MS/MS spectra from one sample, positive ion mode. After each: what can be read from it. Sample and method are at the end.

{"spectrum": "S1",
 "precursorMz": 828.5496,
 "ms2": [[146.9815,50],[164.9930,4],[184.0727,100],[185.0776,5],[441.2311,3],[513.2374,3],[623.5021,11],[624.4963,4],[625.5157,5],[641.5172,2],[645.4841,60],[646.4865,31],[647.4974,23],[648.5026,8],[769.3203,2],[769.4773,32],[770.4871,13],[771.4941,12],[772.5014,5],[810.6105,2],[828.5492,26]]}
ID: Ion formula probably C46H80NNaO8P+. Likely class: Glycerophospholipids. Eluted at 9.3 min.
Annotated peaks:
- 828.5492 = precursor
- 771.4941 = C43H73NaO8P+
- 769.4773 = C43H71NaO8P+
- 146.9815 = C2H5NaO4P+

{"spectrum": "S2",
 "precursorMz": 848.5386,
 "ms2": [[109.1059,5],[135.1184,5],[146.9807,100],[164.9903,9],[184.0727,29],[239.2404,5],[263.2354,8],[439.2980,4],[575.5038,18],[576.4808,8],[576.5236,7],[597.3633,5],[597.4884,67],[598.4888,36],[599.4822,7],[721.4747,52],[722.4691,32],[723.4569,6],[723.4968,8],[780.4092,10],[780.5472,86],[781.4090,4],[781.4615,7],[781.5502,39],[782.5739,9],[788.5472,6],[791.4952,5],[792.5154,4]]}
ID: Ion formula probably C45H80NNaO10P+. Another ion of the same compound would help confirm this. Eluted at 9.6 min.
Annotated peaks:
- 146.9807 = C2H5NaO4P+

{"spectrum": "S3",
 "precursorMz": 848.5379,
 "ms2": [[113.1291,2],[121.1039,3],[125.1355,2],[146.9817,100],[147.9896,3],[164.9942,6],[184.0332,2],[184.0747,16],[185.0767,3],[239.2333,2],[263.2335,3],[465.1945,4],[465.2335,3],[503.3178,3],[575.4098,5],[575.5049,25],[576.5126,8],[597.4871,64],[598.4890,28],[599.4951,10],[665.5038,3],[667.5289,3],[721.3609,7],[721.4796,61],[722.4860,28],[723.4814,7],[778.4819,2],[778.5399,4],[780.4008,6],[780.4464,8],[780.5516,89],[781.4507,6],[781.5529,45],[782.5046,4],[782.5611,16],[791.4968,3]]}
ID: Ion formula probably C45H80NNaO10P+. Another ion of the same compound would help confirm this. Eluted at 9.9 min.
Annotated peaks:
- 146.9817 = C2H5NaO4P+

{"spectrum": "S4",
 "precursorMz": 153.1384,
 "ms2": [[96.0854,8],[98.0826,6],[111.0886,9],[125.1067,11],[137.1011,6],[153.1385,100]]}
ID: Ion formula C9H17N2+; adduct and structure open. This scan alone may not settle the call. Eluted at 10.3 min.

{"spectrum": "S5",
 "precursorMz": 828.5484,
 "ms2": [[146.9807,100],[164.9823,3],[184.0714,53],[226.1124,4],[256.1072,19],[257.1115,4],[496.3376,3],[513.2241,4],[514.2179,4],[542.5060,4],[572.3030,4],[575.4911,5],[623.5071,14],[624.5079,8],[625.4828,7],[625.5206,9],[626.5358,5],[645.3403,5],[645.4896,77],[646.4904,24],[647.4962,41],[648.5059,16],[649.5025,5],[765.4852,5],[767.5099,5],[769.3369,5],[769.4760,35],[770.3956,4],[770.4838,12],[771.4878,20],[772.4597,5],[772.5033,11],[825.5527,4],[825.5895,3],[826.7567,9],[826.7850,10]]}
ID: Likely the lipid PC 38:6 (C46H80NO8P, [M+Na]+). Eluted at 10.4 min.
Annotated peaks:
- 771.4878 = C43H73NaO8P+
- 769.4760 = C43H71NaO8P+
- 146.9807 = C2H5NaO4P+

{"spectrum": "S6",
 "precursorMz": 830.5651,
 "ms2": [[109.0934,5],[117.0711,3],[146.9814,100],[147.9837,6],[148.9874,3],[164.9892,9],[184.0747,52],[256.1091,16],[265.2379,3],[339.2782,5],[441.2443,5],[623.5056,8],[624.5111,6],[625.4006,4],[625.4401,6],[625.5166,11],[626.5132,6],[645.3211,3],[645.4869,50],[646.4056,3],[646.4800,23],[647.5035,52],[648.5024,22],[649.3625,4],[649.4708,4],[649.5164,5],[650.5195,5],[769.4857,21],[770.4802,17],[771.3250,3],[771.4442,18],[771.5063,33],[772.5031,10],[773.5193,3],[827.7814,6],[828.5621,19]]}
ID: Ion formula probably C48H81NO8P+. Eluted at 10.4 min.
Annotated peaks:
- 624.5111 = C37H71NO4P+

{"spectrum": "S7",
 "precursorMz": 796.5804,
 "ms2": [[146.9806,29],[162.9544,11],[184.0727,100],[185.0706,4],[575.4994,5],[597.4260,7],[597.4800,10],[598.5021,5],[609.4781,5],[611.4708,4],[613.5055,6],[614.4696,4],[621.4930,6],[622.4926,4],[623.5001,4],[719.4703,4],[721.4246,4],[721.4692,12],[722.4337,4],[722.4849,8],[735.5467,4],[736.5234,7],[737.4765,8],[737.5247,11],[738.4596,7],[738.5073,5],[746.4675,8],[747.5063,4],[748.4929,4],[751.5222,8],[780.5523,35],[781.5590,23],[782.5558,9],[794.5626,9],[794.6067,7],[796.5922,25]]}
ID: Likely formula C45H82NO8P ([M+H]+, ion C45H83NO8P+). Likely class: Glycerophospholipids. Eluted at 10.5 min.
Annotated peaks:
- 796.5922 = precursor
- 780.5523 = C44H79NO8P+
- 751.5222 = C43H76O8P+
- 738.5073 = C41H73NO8P+
- 736.5234 = C42H75NO7P+
- 622.4926 = C37H69NO4P+
- 614.4696 = C31H69NO8P+
- 609.4781 = C33H70O7P+
- 597.4260 = C34H62O6P+

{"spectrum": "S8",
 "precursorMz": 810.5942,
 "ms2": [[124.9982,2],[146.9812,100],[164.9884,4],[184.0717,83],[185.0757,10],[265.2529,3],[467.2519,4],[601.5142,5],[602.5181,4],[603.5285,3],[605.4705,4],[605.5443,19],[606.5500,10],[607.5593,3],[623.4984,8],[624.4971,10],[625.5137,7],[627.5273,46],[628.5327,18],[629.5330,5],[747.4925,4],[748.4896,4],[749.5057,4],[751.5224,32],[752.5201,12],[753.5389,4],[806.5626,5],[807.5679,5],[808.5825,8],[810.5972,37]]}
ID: Ion formula probably C46H85NO8P+. Likely class: Glycerophospholipids. This scan alone may not settle the call. Eluted at 10.7 min.
Annotated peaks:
- 810.5972 = precursor
- 752.5201 = C42H75NO8P+
- 751.5224 = C43H76O8P+
- 624.4971 = C33H71NO7P+
- 623.4984 = C34H72O7P+
- 467.2519 = C25H40O6P+

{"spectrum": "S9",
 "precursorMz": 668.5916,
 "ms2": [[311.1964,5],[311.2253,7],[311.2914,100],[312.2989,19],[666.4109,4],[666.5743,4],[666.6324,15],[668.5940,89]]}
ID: Ion formula probably C44H78NO3+. This scan alone may not settle the call. Eluted at 10.7 min.
Annotated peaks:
- 668.5940 = precursor
- 311.2914 = C20H39O2+

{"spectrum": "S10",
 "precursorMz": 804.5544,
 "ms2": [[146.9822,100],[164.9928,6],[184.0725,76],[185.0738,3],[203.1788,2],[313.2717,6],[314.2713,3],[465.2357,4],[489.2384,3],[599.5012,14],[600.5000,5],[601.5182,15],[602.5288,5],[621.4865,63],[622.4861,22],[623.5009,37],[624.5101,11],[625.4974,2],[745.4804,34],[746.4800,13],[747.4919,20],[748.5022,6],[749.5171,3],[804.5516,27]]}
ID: Tentatively the lipid PC 36:4 (C44H80NO8P, [M+Na]+). Eluted at 10.9 min.
Annotated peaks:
- 804.5516 = precursor
- 747.4919 = C41H73NaO8P+
- 745.4804 = C41H71NaO8P+
- 313.2717 = C19H37O3+

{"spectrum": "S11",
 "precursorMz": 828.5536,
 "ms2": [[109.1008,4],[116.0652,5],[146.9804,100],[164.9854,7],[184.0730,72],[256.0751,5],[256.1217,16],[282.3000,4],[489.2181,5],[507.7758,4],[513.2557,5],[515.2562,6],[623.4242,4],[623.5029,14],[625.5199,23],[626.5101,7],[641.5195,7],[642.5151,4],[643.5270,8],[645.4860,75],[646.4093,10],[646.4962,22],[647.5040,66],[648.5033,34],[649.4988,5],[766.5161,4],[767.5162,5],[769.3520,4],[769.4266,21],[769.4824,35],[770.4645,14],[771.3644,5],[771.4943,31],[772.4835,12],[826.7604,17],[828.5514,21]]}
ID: Ion formula probably C46H80NNaO8P+. Likely class: Glycerophospholipids. This scan alone may not settle the call. Eluted at 10.9 min.
Annotated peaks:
- 828.5514 = precursor
- 772.4835 = C42H72NNaO8P+
- 771.4943 = C43H73NaO8P+
- 770.4645 = C42H70NNaO8P+
- 769.4824 = C43H71NaO8P+
- 146.9804 = C2H5NaO4P+
- 109.1008 = C8H13+

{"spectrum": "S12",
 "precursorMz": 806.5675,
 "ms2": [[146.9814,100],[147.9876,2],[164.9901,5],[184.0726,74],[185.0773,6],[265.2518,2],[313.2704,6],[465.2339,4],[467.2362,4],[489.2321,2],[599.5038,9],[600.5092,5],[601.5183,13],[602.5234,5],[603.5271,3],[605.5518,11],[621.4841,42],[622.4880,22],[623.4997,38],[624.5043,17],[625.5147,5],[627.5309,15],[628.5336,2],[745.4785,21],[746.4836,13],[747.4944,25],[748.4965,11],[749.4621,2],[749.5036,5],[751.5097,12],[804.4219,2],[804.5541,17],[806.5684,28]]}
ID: Ion formula probably C46H81NO8P+. Likely class: Glycerophospholipids. This scan alone may not settle the call. Eluted at 11.2 min.
Annotated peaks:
- 806.5684 = precursor
- 749.5036 = C43H74O8P+
- 747.4944 = C43H72O8P+
- 605.5518 = C39H73O4+
- 601.5183 = C39H69O4+
- 600.5092 = C35H71NO4P+
- 599.5038 = C39H67O4+
- 313.2704 = C19H37O3+

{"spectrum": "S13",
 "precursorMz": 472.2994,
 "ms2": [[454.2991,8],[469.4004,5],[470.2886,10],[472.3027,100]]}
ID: Ion formula C26H43NNaO5+; adduct and structure open. This scan alone may not settle the call. Eluted at 11.2 min.

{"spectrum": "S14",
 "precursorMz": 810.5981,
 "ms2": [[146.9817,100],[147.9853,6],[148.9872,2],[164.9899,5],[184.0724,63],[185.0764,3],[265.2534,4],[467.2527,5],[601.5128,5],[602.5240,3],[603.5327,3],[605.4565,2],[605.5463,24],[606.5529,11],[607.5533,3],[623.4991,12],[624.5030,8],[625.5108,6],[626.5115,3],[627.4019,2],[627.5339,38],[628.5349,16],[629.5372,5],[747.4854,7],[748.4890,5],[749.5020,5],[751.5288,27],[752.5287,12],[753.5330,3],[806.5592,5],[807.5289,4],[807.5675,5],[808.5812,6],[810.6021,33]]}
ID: Ion formula C46H85NO8P+; adduct and structure open. This scan alone may not settle the call. Eluted at 11.2 min.
Annotated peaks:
- 810.6021 = precursor
- 752.5287 = C42H75NO8P+
- 751.5288 = C43H76O8P+
- 627.5339 = C41H71O4+
- 623.4991 = C34H72O7P+
- 467.2527 = C25H40O6P+

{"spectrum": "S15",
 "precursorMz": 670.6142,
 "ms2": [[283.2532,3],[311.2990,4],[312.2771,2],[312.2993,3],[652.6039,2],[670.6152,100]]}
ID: Ion formula probably C44H80NO3+. This scan alone may not settle the call. Eluted at 11.4 min.
Annotated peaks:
- 670.6152 = precursor
- 652.6039 = C44H78NO2+

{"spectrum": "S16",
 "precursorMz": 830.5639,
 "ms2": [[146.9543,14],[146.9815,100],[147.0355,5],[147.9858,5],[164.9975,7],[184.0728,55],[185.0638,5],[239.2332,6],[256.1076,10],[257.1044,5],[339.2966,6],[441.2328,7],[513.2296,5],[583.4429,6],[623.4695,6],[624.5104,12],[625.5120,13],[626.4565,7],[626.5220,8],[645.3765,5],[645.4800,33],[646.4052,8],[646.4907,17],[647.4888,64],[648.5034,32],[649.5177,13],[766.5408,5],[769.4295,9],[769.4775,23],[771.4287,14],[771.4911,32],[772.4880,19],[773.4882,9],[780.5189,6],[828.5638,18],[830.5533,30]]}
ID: Ion formula probably C46H82NNaO8P+. Eluted at 11.5 min.
Annotated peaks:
- 772.4880 = C42H72NNaO8P+
- 771.4911 = C43H73NaO8P+
- 146.9815 = C2H5NaO4P+

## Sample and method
Source given for the study: animalia
Acquired on: maXis
Preparation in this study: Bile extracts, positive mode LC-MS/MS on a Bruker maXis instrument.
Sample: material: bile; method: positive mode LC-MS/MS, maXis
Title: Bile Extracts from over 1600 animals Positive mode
